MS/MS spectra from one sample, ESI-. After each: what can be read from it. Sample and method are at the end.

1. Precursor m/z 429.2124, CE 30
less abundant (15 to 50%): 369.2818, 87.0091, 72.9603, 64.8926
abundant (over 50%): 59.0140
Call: Tentative composition C21H33O9-. The spectrum may be mixed. tR 16.0 min.
Peak assignments: 59.0140 C2H3O2-; 87.0091 C3H3O3-

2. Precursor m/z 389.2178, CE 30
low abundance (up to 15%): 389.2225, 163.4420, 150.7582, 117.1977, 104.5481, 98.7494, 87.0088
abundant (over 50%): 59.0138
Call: The ion is C19H33O8-. The spectrum may be mixed. tR 16.0 min.
Peak assignments: 59.0138 C2H3O2-; 87.0088 C3H3O3-; 389.2225 precursor

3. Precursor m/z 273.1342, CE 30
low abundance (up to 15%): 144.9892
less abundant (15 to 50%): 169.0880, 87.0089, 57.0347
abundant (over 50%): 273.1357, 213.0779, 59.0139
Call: The ion is C13H21O6-. tR 16.0 min.
Peak assignments: 57.0347 C3H5O-; 59.0139 C2H3O2-; 87.0089 C3H3O3- (loss of C10H18O3); 273.1357 precursor

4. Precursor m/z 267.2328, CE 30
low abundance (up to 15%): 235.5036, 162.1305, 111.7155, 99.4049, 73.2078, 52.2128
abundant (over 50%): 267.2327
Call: The ion is C17H31O2-. May be an in-source fragment. tR 16.1 min.

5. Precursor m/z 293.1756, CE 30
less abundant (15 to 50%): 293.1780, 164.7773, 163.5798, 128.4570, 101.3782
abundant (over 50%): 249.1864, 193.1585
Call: The ion is C17H25O4-. This scan alone may not settle the call. tR 16.1 min.

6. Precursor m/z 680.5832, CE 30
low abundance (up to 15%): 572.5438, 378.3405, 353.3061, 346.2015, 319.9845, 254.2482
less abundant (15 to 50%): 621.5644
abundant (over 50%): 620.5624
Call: C41H78NO6-; most likely C39H75NO4 as [M+CH3COO]-. No structure assigned. tR 16.1 min.
Peak assignments: 254.2482 C16H32NO-; 353.3061 C22H41O3-; 620.5624 C39H74NO4- (loss of C2H4O2)

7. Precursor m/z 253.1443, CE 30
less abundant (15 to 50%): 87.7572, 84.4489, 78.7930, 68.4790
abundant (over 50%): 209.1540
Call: C14H21O4-; most likely C14H22O4 as [M-H]-. No structure assigned. This scan alone may not settle the call. The spectrum may be mixed. tR 16.1 min.
Peak assignments: 209.1540 C13H21O2- (loss of CO2)
Possible structures for C14H22O4 [M-H]- (probability): C=C1C(=O)OC(CCCCCCCC)C1C(=O)O (25%); not listed (75%)

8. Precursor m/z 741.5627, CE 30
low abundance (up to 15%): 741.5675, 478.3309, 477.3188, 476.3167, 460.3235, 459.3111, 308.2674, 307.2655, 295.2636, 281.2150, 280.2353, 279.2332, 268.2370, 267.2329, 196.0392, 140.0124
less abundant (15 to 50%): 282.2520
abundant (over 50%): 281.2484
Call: Tentative composition C42H79NO7P-. What was isolated is the M+1 isotope of that ion. tR 16.1 min.

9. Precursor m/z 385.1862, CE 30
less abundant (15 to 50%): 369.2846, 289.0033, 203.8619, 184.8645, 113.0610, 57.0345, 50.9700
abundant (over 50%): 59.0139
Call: Tentative composition C19H29O8-. The spectrum may be mixed. tR 16.1 min.

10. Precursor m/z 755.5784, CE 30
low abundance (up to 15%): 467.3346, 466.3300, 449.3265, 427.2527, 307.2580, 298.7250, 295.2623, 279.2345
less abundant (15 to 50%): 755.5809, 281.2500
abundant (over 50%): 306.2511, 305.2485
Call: The ion is C43H81NO7P-. What was isolated is the M+1 isotope of that ion. tR 16.1 min.

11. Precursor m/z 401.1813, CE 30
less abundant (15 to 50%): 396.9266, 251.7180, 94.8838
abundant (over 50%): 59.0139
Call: Tentative composition C19H29O9-. The spectrum may be mixed. tR 16.1 min.
Peak assignments: 59.0139 C2H3O2-

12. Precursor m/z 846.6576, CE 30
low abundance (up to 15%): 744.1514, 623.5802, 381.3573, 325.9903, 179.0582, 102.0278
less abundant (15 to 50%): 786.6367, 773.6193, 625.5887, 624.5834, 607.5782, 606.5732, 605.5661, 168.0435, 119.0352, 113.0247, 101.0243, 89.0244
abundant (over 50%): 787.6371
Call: Tentative composition C47H90NO11-. What was isolated is the M+2 isotope of that ion. tR 16.1 min.

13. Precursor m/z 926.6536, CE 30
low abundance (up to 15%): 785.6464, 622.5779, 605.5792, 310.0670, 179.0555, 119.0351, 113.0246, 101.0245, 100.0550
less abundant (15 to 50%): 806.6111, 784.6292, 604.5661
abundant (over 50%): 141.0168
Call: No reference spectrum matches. No formula scored well. tR 16.1 min.

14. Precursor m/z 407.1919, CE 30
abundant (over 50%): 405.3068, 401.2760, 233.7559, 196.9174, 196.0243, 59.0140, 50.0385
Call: Tentative composition C18H31O10-. This scan alone may not settle the call. Much of the strong signal is not assigned to this ion. tR 16.1 min.

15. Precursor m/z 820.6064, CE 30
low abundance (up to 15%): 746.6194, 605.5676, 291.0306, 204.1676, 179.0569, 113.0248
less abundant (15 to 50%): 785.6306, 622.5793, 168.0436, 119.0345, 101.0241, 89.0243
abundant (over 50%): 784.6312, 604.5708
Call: Likely the lipid HexCer 39:1;O3 (C45H87NO9, [M+Cl]-). tR 16.1 min.
Peak assignments: 89.0243 C3H5O3-; 101.0241 C4H5O3-; 113.0248 C5H5O3-; 119.0345 C4H7O4-; 168.0436 C5H11ClNO3-; 179.0569 C6H11O6-; 605.5676 C43H73O-; 622.5793 C39H76NO4- (loss of C6H11ClO5); 784.6312 C45H86NO9- (loss of HCl)

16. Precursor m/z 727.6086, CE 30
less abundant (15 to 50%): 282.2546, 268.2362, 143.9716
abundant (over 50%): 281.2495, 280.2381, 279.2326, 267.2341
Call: Tentative composition C43H83O8-. Another ion of the same compound would help confirm this. tR 16.1 min.

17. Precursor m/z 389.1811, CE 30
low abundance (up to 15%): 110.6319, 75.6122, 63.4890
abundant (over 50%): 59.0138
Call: The ion is C18H29O9-. This scan alone may not settle the call. The spectrum may be mixed. tR 16.1 min.
Peak assignments: 59.0138 C2H3O2-

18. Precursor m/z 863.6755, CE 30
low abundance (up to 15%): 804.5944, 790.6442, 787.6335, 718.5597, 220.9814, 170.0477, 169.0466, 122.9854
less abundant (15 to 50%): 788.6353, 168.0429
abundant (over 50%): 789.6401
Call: Tentative composition C47H94N2O9P-. What was isolated is the M+2 isotope of that ion. tR 16.1 min.

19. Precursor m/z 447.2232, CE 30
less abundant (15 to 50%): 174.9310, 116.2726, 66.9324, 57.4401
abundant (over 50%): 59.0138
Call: The ion is C21H35O10-. This scan alone may not settle the call. Much of the strong signal is not assigned to this ion. The spectrum may be mixed. tR 16.1 min.

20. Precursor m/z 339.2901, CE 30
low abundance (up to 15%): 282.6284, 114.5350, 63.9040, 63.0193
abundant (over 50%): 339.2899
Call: Tentative composition C21H39O3-. This scan alone may not settle the call. The spectrum may be mixed. tR 16.1 min.

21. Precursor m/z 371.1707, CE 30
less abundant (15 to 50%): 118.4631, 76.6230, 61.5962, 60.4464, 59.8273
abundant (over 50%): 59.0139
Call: Tentative composition C18H27O8-. This scan alone may not settle the call. Much of the strong signal is not assigned to this ion. The spectrum may be mixed. tR 16.1 min.

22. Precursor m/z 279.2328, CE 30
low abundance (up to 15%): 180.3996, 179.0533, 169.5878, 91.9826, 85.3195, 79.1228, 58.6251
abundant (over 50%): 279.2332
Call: The ion is C18H31O2-. May be an in-source fragment. tR 16.1 min.

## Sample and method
Species: Caenorhabditis elegans
Mass spectrometer: Thermo Orbitrap ID-X Tribrid
Study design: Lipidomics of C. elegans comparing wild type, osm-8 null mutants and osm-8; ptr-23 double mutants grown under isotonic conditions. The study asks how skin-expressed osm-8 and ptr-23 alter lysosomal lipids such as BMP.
Run details: medium: NGM plates with OP50, 51 mM NaCl; method: negative mode lipidomics, C18; time: day 1 adult; genotype: osm-8(dr170) ptr-23(dr180) double mutant; material: whole worms (day 1 adults)
Data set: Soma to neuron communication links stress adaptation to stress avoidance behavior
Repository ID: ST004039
